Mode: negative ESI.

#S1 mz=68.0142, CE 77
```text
Masse 45.5533, Int. 8
Masse 50.0037, Int. 65 C3N- loss of H2O
Masse 58.9577, Int. 7
Masse 62.2315, Int. 8
Masse 68.0143, Int. 100 precursor
```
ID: C3H2NO-; most likely C3H3NO as [M-H]-. No structure assigned. A better scan would help confirm this. (p = 0.91). tR 17.2 min.

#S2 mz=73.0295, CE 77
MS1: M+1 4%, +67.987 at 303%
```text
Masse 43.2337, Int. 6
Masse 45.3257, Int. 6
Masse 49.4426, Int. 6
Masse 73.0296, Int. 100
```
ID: Ion formula probably C3H5O2-. A better scan would help confirm this. tR 17.2 min.

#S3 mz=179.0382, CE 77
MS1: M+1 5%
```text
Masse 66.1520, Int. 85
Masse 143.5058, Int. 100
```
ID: Ion formula probably C6H11O4S-. A better scan would help confirm this. tR 17.2 min.

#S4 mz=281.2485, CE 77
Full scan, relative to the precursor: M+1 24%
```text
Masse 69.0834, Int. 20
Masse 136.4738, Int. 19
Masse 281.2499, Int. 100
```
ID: Ion formula C18H33O2-; adduct and structure open. A better scan would help confirm this. tR 17.2 min.

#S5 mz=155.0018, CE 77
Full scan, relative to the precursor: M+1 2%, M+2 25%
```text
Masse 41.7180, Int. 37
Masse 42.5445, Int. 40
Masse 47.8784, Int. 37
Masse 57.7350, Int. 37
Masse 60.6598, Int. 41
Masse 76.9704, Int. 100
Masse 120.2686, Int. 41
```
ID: Ion formula C3H7O5S-; adduct and structure open. A better scan would help confirm this. tR 17.2 min.

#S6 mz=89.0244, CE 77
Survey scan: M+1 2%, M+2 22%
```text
Masse 41.0034, Int. 6 C2HO- loss of CH4O2
Masse 43.0190, Int. 28 C2H3O- loss of CH2O2
Masse 50.2538, Int. 4
Masse 51.2686, Int. 4
Masse 89.0245, Int. 100 precursor
```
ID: Ion formula C3H5O3-; adduct and structure open. (p = 1.00). tR 17.2 min.

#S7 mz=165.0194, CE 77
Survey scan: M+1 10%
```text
Masse 47.2500, Int. 17
Masse 47.7902, Int. 17
Masse 93.1570, Int. 18
Masse 93.2715, Int. 18
Masse 96.9002, Int. 18
Masse 121.0296, Int. 100 C7H5O2- loss of CO2
```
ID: C8H5O4-; most likely C8H6O4 as [M-H]-. No structure assigned. A better scan would help confirm this. (p = 0.90). tR 17.2 min.

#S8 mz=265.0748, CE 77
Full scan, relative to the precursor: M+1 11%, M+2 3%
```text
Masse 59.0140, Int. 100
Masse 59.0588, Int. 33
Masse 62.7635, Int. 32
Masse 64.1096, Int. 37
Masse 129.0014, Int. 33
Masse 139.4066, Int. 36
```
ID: Ion formula probably C10H17O6S-. A better scan would help confirm this. Much of the strong signal is not assigned to this ion. tR 17.2 min.

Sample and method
Source: Escherichia coli
Instrument: Thermo Orbitrap Exploris 240
Preparation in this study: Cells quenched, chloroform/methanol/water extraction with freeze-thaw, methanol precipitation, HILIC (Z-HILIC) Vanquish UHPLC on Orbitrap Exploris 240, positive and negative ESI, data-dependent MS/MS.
Sample metadata: time: 4 h; strain: clinical isolate; treatment: untreated growth control; material: bacterial cell pellet
Study: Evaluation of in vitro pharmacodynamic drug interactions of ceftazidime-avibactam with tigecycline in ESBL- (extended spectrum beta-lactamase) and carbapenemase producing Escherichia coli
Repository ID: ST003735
